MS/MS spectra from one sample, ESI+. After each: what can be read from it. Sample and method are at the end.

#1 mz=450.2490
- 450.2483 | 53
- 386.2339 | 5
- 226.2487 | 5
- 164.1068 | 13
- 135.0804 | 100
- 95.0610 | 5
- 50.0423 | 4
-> By mass alone: 164.1068 C10H14NO+, 135.0804 C9H11O+. Eluted at 2.9 min.

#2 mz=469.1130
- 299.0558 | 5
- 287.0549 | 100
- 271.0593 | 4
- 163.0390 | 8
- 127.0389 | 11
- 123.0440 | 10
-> Composition C24H21O10+; not identified further. Likely class: Flavonoids. A better scan would help confirm this. Eluted at 3.0 min.
Assigned peaks: m/z 123.0440 C7H7O2+; m/z 127.0389 C6H7O3+; m/z 163.0390 C9H7O3+; m/z 287.0549 C15H11O6+ loss of C9H10O4; m/z 299.0558 C16H11O6+ loss of C8H10O4

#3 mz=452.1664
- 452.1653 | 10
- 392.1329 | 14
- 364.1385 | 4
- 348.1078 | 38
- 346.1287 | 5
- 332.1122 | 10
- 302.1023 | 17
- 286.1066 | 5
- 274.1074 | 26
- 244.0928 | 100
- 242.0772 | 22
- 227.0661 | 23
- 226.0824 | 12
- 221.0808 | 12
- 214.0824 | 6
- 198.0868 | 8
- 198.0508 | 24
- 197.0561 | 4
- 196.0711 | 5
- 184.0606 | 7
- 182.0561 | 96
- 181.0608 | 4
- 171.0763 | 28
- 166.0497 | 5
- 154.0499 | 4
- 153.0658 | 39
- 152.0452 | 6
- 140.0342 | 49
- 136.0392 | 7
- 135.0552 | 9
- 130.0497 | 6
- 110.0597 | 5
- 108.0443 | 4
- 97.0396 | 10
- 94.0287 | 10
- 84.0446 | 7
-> Candidate ion formulas, none certain: C20H26N3O9+ (100% of fragment height). The first would be C20H25N3O9 as [M+H]+. If C20H26N3O9+: assigned ions: 392.1329 C19H22NO8+, 348.1078 C17H18NO7+, 346.1287 C18H20NO6+, 332.1122 C17H18NO6+, 302.1023 C16H16NO5+, 286.1066 C16H16NO4+, 274.1074 C15H16NO4+, 244.0928 C9H14N3O5+, 242.0772 C9H12N3O5+, 227.0661 C9H11N2O5+, 226.0824 C9H12N3O4+, 221.0808 C12H13O4+, 214.0824 C8H12N3O4+, 198.0868 C8H12N3O3+, 198.0508 C7H8N3O4+, 196.0711 C8H10N3O3+, 182.0561 C7H8N3O3+, 181.0608 C8H9N2O3+, 171.0763 C7H11N2O3+, 166.0497 C8H8NO3+, 153.0658 C7H9N2O2+, 152.0452 C6H6N3O2+, 140.0342 C6H6NO3+, 136.0392 C7H6NO2+, 135.0552 C7H7N2O+, 130.0497 C5H8NO3+, 110.0597 C6H8NO+, 108.0443 C6H6NO+, 97.0396 C4H5N2O+, 94.0287 C5H4NO+, 84.0446 C4H6NO+. Eluted at 3.1 min.

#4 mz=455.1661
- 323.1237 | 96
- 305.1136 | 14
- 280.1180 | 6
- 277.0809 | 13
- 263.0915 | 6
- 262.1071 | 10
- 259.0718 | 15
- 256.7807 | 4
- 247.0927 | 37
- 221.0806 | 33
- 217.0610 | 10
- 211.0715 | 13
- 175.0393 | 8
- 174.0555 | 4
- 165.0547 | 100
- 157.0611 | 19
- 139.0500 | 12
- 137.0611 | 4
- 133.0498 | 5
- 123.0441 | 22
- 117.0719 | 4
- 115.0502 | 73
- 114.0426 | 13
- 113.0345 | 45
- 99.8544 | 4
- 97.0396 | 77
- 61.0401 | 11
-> Candidate ion formulas, none certain: C20H27N2O10+ (100% of fragment height); C21H23N6O6+ (100% of fragment height). The first would be C20H26N2O10 as [M+H]+. If C20H27N2O10+: assigned ions: 323.1237 C15H19N2O6+, 305.1136 C15H17N2O5+, 280.1180 C14H18NO5+, 277.0809 C13H13N2O5+, 263.0915 C14H15O5+, 262.1071 C14H16NO4+, 259.0718 C13H11N2O4+, 247.0927 C9H15N2O6+, 221.0806 C12H13O4+, 217.0610 C11H9N2O3+, 211.0715 C9H11N2O4+, 175.0393 C10H7O3+, 174.0555 C10H8NO2+, 165.0547 C9H9O3+, 157.0611 C6H9N2O3+, 139.0500 C6H7N2O2+, 133.0498 C5H9O4+, 123.0441 C7H7O2+, 115.0502 C4H7N2O2+, 113.0345 C4H5N2O2+, 97.0396 C4H5N2O+. Neutral losses: C5H8O4 to 323.1237. Eluted at 3.3 min.

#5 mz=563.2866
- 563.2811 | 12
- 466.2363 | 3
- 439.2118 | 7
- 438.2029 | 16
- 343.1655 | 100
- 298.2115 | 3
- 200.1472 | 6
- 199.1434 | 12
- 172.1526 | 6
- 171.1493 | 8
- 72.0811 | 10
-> By mass alone: 171.1493 C9H19N2O+, 72.0811 C4H10N+. Eluted at 3.5 min.

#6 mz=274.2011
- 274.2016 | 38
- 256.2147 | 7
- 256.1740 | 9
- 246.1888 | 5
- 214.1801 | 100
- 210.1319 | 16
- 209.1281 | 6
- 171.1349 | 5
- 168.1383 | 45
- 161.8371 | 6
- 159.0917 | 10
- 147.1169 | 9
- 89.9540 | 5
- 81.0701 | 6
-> Likely formula C14H27NO4 ([M+H]+, ion C14H28NO4+). Eluted at 3.7 min.
Ranked candidates for C14H27NO4 [M+H]+: 3-[2-carboxyethyl(octyl)amino]propanoic acid, CCCCCCCCN(CCC(=O)O)CCC(=O)O (29%); other (71%)
Assigned peaks: m/z 81.0701 C6H9+ loss of C8H19NO4; m/z 147.1169 C11H15+ loss of C3H13NO4; m/z 168.1383 C10H18NO+ loss of C4H10O3; m/z 214.1801 C12H24NO2+ loss of C2H4O2; m/z 274.2016 C14H28NO4+ (precursor)

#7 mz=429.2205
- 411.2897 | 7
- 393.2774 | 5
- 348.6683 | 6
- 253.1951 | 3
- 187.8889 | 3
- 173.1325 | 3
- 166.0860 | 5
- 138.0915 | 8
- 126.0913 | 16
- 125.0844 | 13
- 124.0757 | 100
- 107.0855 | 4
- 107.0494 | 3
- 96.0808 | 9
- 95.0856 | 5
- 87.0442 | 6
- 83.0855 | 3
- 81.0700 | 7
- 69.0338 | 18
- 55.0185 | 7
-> Candidate ion formulas, none certain: C24H33N2O3S+ (74% of fragment height). By mass alone: 138.0915 C8H12NO+, 126.0913 C7H12NO+, 124.0757 C7H10NO+, 96.0808 C6H10N+, 95.0856 C7H11+, 87.0442 C4H7O2+, 81.0700 C6H9+, 69.0338 C4H5O+. Eluted at 3.8 min.

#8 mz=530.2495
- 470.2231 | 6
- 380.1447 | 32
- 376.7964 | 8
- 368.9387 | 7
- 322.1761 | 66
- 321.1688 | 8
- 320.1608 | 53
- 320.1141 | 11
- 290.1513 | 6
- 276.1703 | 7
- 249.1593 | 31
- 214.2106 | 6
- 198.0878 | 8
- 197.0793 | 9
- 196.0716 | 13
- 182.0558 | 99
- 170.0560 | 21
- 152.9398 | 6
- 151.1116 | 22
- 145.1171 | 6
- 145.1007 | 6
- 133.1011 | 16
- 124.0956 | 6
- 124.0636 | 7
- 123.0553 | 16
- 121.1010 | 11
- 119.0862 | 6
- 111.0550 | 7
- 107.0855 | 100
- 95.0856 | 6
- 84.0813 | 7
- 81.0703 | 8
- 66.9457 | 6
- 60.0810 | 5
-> Candidate ion formulas, none certain: C27H36N3O8+ (93% of fragment height). By mass alone: 170.0560 C6H8N3O3+, 151.1116 C10H15O+, 145.1007 C11H13+, 133.1011 C10H13+, 123.0553 C6H7N2O+, 121.1010 C9H13+, 111.0550 C5H7N2O+, 107.0855 C8H11+, 95.0856 C7H11+, 84.0813 C5H10N+, 81.0703 C6H9+. Eluted at 4.2 min.

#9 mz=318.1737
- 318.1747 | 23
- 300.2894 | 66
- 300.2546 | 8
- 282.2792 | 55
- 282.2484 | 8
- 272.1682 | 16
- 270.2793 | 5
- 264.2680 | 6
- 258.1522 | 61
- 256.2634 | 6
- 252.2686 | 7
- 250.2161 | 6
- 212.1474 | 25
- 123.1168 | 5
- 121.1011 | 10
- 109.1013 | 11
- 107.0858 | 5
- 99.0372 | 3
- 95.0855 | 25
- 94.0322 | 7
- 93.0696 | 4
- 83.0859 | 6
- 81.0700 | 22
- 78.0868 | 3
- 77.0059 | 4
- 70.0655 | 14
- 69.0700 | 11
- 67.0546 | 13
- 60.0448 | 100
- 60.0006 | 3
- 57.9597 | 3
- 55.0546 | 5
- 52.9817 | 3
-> Best ion formula, uncertain: C15H28NO4S+. Eluted at 4.6 min.
Assigned peaks: m/z 55.0546 C4H7+; m/z 60.0448 C2H6NO+; m/z 67.0546 C5H7+; m/z 69.0700 C5H9+; m/z 70.0655 C4H8N+; m/z 81.0700 C6H9+; m/z 83.0859 C6H11+; m/z 93.0696 C7H9+; m/z 94.0322 C2H8NOS+; m/z 95.0855 C7H11+; m/z 107.0858 C8H11+; m/z 109.1013 C8H13+; m/z 121.1011 C9H13+ loss of C6H15NO4S; m/z 123.1168 C9H15+ loss of C6H13NO4S; m/z 212.1474 C12H22NS+ loss of C3H6O4; m/z 258.1522 C13H24NO2S+ loss of C2H4O2; m/z 272.1682 C14H26NO2S+ loss of CH2O2; m/z 318.1747 C15H28NO4S+ (precursor)

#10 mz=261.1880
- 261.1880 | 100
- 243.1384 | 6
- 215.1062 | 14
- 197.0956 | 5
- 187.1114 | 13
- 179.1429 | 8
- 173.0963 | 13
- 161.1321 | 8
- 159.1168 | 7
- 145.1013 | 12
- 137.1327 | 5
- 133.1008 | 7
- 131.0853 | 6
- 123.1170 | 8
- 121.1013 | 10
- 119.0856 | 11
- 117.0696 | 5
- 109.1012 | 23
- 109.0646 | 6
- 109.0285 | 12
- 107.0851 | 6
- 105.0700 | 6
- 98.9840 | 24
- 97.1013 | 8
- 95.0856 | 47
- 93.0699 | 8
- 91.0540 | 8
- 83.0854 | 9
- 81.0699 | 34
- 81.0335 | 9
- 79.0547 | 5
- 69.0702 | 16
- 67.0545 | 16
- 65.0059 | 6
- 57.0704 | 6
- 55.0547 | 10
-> By mass alone: 97.1013 C7H13+, 83.0854 C6H11+, 69.0702 C5H9+, 57.0704 C4H9+, 55.0547 C4H7+. Eluted at 4.8 min.

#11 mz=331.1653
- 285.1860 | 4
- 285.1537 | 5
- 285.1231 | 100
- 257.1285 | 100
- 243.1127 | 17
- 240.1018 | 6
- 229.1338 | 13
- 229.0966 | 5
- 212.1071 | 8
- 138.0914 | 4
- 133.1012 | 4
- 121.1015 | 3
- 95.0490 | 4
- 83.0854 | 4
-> Likely formula C18H22N2O4 ([M+H]+, ion C18H23N2O4+). Eluted at 4.8 min.
Assigned peaks: m/z 212.1071 C14H14NO+ loss of C4H9NO3; m/z 229.0966 C13H13N2O2+ loss of C5H10O2; m/z 229.1338 C14H17N2O+ loss of C4H6O3; m/z 240.1018 C15H14NO2+ loss of C3H9NO2; m/z 243.1127 C14H15N2O2+ loss of C4H8O2; m/z 257.1285 C15H17N2O2+ loss of C3H6O2; m/z 285.1231 C16H17N2O3+ loss of C2H6O

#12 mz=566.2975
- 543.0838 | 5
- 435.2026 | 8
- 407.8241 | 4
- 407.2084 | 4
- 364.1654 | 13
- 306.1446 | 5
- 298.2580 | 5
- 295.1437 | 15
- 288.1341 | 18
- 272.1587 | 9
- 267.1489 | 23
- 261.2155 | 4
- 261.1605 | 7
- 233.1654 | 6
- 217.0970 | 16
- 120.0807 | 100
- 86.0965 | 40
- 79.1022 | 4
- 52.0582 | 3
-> Best ion formula, uncertain: C30H40N5O6+. Eluted at 4.8 min.
Assigned peaks: m/z 86.0965 C5H12N+; m/z 120.0807 C8H10N+; m/z 217.0970 C12H13N2O2+; m/z 233.1654 C14H21N2O+; m/z 261.1605 C15H21N2O2+; m/z 267.1489 C17H19N2O+; m/z 288.1341 C15H18N3O3+; m/z 295.1437 C18H19N2O2+; m/z 306.1446 C15H20N3O4+; m/z 364.1654 C21H22N3O3+; m/z 407.2084 C23H27N4O3+ loss of C7H13NO3; m/z 435.2026 C24H27N4O4+ loss of C6H13NO2

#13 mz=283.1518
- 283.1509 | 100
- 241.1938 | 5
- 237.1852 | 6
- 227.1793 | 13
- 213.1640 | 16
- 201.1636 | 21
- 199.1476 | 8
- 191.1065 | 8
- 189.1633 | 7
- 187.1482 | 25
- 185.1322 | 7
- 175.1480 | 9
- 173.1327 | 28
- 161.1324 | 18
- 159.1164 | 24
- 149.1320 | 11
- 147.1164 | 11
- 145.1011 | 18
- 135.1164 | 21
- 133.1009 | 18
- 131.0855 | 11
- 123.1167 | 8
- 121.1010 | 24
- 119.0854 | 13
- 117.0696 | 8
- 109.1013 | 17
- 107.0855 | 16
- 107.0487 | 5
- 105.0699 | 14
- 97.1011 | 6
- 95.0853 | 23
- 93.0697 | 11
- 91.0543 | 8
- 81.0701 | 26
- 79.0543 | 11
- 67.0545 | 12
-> Candidate ion formulas, none certain: C19H23S+ (100% of fragment height). By mass alone: 173.1327 C13H17+, 159.1164 C12H15+, 149.1320 C11H17+, 147.1164 C11H15+, 145.1011 C11H13+, 135.1164 C10H15+, 133.1009 C10H13+, 131.0855 C10H11+, 123.1167 C9H15+, 121.1010 C9H13+, 119.0854 C9H11+, 117.0696 C9H9+, 109.1013 C8H13+, 107.0855 C8H11+, 107.0487 C7H7O+, 105.0699 C8H9+, 97.1011 C7H13+, 95.0853 C7H11+, 93.0697 C7H9+, 91.0543 C7H7+, 81.0701 C6H9+, 79.0543 C6H7+, 67.0545 C5H7+. Commonly read as 91.0543 (benzyl or tropylium), though other structures fit. Eluted at 4.8 min.

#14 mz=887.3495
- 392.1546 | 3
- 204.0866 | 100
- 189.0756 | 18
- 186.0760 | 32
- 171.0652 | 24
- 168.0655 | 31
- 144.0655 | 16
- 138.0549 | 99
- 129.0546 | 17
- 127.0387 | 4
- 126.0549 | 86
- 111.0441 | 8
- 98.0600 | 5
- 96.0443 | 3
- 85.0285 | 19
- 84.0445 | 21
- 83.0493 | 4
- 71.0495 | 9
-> Best ion formula, uncertain: C36H59N2O23+. Likely class: Organooxygen compounds. Eluted at 5.3 min.
Assigned peaks: m/z 71.0495 C4H7O+; m/z 83.0493 C5H7O+; m/z 84.0445 C4H6NO+; m/z 85.0285 C4H5O2+; m/z 98.0600 C5H8NO+; m/z 111.0441 C6H7O2+; m/z 126.0549 C6H8NO2+; m/z 127.0387 C6H7O3+; m/z 129.0546 C6H9O3+; m/z 138.0549 C7H8NO2+; m/z 144.0655 C6H10NO3+; m/z 168.0655 C8H10NO3+; m/z 171.0652 C8H11O4+; m/z 186.0760 C8H12NO4+; m/z 189.0756 C8H13O5+; m/z 204.0866 C8H14NO5+

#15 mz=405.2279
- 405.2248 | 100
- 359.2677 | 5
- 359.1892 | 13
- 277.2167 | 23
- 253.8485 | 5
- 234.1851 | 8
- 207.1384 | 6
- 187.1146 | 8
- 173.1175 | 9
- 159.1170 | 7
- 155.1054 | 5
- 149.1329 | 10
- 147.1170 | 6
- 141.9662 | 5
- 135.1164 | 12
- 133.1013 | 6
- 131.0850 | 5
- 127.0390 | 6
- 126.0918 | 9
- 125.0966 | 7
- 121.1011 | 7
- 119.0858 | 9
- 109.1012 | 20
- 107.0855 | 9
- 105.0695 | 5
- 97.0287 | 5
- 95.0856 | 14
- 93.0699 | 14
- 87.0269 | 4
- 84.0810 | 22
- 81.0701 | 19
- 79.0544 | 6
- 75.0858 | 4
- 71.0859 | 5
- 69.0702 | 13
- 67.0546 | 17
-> Candidate ion formulas, none certain: C24H29N4O2+ (86% of fragment height). By mass alone: 173.1175 C9H17O3+, 159.1170 C12H15+, 149.1329 C11H17+, 147.1170 C11H15+, 135.1164 C10H15+, 133.1013 C10H13+, 131.0850 C10H11+, 127.0390 C6H7O3+, 126.0918 C7H12NO+, 125.0966 C8H13O+, 121.1011 C9H13+, 119.0858 C9H11+, 109.1012 C8H13+, 107.0855 C8H11+, 105.0695 C8H9+, 97.0287 C5H5O2+, 95.0856 C7H11+, 93.0699 C7H9+, 84.0810 C5H10N+, 81.0701 C6H9+, 79.0544 C6H7+, 71.0859 C5H11+, 69.0702 C5H9+, 67.0546 C5H7+. Commonly read as 84.0810 (lysine or pipecolate immonium), though other structures fit. Eluted at 5.4 min.

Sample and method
Source given for the study: environmental samples
Instrument: Q Exactive
Method: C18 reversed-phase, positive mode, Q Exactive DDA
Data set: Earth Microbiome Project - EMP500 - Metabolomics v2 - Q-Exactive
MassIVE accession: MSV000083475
